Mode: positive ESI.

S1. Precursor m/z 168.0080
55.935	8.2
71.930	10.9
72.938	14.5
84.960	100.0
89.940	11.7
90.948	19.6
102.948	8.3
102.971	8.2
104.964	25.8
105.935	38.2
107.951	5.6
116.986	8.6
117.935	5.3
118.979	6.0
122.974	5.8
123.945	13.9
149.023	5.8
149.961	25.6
Likely inorganic or metal-containing ion. Retention 17.0 min.

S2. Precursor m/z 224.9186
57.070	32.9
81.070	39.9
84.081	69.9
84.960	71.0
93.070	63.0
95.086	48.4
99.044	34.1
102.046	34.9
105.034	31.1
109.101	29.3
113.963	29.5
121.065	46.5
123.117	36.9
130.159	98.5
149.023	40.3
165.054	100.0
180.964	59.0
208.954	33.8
Unknown. Retention 17.0 min.

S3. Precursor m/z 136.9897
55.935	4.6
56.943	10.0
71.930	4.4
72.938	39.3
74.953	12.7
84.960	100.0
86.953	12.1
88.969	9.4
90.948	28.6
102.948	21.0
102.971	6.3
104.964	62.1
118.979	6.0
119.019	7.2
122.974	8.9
Likely inorganic or metal-containing ion. Retention 17.1 min.

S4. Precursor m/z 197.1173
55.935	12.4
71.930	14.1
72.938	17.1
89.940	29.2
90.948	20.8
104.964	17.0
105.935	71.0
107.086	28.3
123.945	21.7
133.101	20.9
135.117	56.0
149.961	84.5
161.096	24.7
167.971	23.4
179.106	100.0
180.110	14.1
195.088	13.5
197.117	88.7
Tentatively Loliolide, CC1(C)CC(O)CC2(C)OC(=O)C=C12 (C11H16O3, [M+H]+). Much of the strong signal is not assigned to this ion. Retention 17.1 min.

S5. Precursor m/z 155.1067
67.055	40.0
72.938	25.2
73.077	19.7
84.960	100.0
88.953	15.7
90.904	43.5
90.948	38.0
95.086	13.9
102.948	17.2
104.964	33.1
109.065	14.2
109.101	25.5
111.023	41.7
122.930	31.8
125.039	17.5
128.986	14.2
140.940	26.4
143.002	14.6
C9H15O2+; most likely C9H14O2 as [M+H]+. No structure assigned. Much of the strong signal is not assigned to this ion. Retention 17.1 min.

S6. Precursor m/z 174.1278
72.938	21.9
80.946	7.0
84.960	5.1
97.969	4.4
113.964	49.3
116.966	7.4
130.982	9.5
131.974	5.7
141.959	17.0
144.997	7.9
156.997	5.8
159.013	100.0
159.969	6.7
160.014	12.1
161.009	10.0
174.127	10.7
Ion formula probably C12H16N+. This spectrum alone may not be enough to confirm it. Much of the strong signal is not assigned to this ion. Retention 17.1 min.

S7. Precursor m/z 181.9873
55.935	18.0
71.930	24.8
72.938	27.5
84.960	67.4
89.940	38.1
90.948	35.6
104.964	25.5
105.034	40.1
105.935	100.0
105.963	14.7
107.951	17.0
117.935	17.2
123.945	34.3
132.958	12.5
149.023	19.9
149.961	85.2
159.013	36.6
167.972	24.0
Likely inorganic or metal-containing ion. Retention 17.1 min.

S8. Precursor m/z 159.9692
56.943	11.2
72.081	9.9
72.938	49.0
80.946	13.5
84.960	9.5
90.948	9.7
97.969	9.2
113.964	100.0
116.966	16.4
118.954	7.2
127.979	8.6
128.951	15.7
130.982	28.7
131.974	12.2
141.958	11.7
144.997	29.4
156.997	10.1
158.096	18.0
Likely inorganic or metal-containing ion. Retention 17.2 min.

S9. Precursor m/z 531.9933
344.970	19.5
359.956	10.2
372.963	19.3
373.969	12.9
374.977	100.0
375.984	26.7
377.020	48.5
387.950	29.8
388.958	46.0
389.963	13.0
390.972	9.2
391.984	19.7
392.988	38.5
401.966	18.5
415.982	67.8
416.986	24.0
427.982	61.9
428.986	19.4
Likely inorganic or metal-containing ion. Retention 17.2 min.

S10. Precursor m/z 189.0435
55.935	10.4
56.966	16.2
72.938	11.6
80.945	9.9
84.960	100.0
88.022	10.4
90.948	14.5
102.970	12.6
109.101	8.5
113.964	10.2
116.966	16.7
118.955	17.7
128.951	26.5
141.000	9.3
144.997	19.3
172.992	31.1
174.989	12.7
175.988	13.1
No confident match or formula. Retention 17.2 min.

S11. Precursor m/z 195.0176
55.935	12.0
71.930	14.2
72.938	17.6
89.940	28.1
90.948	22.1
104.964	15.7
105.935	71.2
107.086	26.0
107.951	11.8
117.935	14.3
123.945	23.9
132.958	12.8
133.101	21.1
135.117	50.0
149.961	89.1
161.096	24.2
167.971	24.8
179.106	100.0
Likely inorganic or metal-containing ion. Retention 17.3 min.

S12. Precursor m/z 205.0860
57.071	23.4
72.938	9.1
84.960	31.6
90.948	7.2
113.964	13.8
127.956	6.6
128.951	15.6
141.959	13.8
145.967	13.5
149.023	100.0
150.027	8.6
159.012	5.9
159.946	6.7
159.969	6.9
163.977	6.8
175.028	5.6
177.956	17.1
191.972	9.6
Ion formula probably C12H13O3+. Retention 17.3 min.
Peaks: 57.071 C4H9+; 149.023 C8H5O3+ loss of C4H8
Structure candidates, most likely first: Monobutyl phthalate, CCCCOC(=O)c1ccccc1C(=O)O as [M+H-H2O]+: 15%; 5-tert-butyl-2-benzofuran-1,3-dione, CC(C)(C)c1ccc2c(c1)C(=O)OC2=O as [M+H]+: 5%; not listed: 80%

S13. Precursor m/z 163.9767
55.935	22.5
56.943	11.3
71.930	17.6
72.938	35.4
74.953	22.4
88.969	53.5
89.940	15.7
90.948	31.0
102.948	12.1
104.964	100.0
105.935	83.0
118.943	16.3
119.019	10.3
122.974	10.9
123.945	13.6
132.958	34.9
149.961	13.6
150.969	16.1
Likely inorganic or metal-containing ion. Retention 17.3 min.

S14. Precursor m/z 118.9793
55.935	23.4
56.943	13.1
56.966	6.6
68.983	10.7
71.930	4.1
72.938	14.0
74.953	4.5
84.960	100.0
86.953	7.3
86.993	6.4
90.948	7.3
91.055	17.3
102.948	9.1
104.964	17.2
Likely inorganic or metal-containing ion. Retention 17.3 min.

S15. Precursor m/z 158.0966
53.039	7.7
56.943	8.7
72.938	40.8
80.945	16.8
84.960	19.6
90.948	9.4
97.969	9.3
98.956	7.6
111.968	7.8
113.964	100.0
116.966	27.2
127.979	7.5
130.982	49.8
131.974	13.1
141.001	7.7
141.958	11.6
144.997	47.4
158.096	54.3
Likely inorganic or metal-containing ion. Retention 17.3 min.

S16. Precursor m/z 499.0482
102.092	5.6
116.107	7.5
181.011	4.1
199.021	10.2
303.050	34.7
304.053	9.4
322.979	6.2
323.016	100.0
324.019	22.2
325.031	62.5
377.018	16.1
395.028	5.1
C21H16NaO13+; most likely C21H16O13 as [M+Na]+. No structure assigned. Retention 17.3 min.

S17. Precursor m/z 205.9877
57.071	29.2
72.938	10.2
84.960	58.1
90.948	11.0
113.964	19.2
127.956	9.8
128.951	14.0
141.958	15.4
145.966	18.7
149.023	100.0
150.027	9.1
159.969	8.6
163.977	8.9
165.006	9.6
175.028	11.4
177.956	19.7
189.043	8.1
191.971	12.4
Mass differences fit C2H4 to 177.956, C2H4O2 to 145.966. Retention 17.3 min.

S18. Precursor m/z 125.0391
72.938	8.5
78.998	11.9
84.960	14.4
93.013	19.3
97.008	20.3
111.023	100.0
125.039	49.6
Mass differences fit C2H4 to 97.008, CH4O to 93.013, C2H6O to 78.998. Retention 17.3 min.

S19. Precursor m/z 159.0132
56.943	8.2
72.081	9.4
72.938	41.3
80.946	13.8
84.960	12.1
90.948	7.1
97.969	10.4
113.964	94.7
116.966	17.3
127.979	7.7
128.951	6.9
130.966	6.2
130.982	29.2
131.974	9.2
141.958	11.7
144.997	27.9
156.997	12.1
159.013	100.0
Likely inorganic or metal-containing ion. Retention 17.3 min.

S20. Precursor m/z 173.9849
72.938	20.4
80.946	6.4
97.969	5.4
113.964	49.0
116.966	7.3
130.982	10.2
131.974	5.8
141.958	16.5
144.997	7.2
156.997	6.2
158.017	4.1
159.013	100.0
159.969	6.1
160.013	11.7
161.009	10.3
Likely inorganic or metal-containing ion. Retention 17.3 min.

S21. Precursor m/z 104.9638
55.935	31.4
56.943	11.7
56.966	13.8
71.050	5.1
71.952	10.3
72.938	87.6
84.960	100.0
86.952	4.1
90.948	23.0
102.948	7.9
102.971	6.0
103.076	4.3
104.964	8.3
Likely inorganic or metal-containing ion. Retention 17.3 min.

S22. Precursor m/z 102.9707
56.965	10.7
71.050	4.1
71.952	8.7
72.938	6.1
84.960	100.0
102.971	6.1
Likely inorganic or metal-containing ion. Retention 17.3 min.

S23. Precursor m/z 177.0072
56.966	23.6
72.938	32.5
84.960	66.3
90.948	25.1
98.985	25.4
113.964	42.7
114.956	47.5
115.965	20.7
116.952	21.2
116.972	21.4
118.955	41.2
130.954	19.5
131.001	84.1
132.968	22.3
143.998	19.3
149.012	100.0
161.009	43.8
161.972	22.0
Likely inorganic or metal-containing ion. Retention 17.3 min.

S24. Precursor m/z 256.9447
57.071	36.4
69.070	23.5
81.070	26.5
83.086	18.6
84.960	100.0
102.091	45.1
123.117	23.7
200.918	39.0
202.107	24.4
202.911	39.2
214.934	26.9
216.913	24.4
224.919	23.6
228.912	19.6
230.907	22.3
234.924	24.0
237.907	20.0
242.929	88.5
Mass differences fit CH4O to 224.919, C2H2O to 214.934. Retention 17.4 min.

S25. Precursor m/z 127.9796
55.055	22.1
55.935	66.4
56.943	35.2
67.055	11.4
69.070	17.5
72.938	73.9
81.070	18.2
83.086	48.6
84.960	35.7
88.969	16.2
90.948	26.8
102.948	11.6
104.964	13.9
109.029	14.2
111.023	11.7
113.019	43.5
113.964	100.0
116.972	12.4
Probably not a sample metabolite as such: iron adduct ion, FeC3H6NO+. Retention 17.4 min.

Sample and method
Species: Nelumbo nucifera
Acquired on: Q Exactive
Study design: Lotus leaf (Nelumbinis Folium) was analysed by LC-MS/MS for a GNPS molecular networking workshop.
Material: leaf
Method: Q Exactive
Title: Workshop molecular network
Tags: Lotus leaf (Nelumbinis Folium), GNPS
